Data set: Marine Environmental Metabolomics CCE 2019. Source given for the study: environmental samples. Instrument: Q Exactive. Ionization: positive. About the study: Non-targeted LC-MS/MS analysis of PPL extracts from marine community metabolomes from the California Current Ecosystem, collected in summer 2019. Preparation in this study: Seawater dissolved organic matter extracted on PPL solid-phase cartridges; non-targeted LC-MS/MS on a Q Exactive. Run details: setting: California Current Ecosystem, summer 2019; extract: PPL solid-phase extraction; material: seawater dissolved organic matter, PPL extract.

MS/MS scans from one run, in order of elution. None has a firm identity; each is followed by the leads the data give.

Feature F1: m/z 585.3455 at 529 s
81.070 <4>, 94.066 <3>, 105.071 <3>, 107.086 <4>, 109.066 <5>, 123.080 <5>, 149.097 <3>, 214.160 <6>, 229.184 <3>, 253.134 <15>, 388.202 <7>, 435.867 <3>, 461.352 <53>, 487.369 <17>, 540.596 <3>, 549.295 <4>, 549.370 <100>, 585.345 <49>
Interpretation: Neutral losses: HCl to 549.370, H3PO4 to 487.369.

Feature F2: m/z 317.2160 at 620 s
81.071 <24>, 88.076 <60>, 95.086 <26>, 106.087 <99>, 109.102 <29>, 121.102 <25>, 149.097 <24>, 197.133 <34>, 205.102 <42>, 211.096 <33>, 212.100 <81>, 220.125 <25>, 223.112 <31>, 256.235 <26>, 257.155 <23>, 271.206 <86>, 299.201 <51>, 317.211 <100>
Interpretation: Low-mass fragments fit 109.102 C8H13+, 106.087 C4H12NO2+, 95.086 C7H11+, 88.076 C4H10NO+, 81.071 C6H9+.

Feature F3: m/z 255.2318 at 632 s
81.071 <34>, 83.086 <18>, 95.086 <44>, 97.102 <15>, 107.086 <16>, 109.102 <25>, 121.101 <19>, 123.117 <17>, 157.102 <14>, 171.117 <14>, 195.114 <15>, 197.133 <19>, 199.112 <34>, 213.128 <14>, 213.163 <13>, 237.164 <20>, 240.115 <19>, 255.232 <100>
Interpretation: Composition C16H31O2+; not identified further.

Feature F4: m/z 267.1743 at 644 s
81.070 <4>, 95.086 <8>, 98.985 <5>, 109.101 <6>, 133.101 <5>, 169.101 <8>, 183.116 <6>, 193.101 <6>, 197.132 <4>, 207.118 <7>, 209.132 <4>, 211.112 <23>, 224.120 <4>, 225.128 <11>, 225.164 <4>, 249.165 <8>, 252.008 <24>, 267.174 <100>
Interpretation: Composition C19H23O+; not identified further. Estimated probability 1.00.

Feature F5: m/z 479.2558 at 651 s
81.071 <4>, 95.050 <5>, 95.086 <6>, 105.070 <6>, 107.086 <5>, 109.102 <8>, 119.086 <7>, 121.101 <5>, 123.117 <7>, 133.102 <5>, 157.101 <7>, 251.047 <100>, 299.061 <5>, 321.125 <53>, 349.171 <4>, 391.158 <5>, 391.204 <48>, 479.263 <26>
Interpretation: Formula candidates: C26H40O6P+ (score 0.50, explains 82%). Low-mass fragments fit 123.117 C9H15+, 121.101 C9H13+, 119.086 C9H11+, 109.102 C8H13+, 107.086 C8H11+, 105.070 C8H9+, 95.086 C7H11+.

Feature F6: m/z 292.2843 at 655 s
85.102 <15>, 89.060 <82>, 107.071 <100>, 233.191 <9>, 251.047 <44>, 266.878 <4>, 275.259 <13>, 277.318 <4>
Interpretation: Tentatively 2-(2-dodecoxyethoxy)ethanol, CCCCCCCCCCCCOCCOCCO or a related isomer (C16H34O3, [M+NH4]+). Likely class: Organooxygen compounds. Estimated probability 0.52.
Candidates for C16H34O3 [M+NH4]+, with the chance of each: 2-(2-dodecoxyethoxy)ethanol, CCCCCCCCCCCCOCCOCCO (0.52) | 2-[2-(10-methylundecoxy)ethoxy]ethanol, CC(C)CCCCCCCCCOCCOCCO (0.04) | 2-[2-(9-methylundecoxy)ethoxy]ethanol, CCC(C)CCCCCCCCOCCOCCO (0.03) | not listed (0.41)

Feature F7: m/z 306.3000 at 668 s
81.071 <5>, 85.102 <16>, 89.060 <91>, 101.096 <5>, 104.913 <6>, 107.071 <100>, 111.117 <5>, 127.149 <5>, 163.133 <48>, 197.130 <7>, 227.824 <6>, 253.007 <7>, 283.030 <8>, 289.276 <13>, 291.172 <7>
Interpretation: Ion C17H40NO3+, likely [M+NH4]+ of C17H36O3; structure open. Likely class: Organooxygen compounds. Estimated probability 0.89.
Candidates for C17H36O3 [M+NH4]+, with the chance of each: 2-(2-tridecoxyethoxy)ethanol, CCCCCCCCCCCCCOCCOCCO (0.16) | 2-[2-(11-methyldodecoxy)ethoxy]ethanol, CC(C)CCCCCCCCCCOCCOCCO (0.08) | CCC(C)CCCCCCCCCOCCOCCO (in silico) (0.03) | not listed (0.73)

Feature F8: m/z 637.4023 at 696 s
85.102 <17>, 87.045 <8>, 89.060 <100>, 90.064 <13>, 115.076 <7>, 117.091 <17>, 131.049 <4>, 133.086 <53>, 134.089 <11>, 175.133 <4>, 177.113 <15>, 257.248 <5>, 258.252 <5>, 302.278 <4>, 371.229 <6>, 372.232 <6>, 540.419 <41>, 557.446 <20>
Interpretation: Tentatively CCCCCCCCCCCCOCCOCCOCCOCCOCCOCCOCCOCCOS(=O)(=O)O or a related isomer (C28H58O12S, [M+NH4]+). What was isolated is the M+1 isotope of that ion. Estimated probability 0.67.
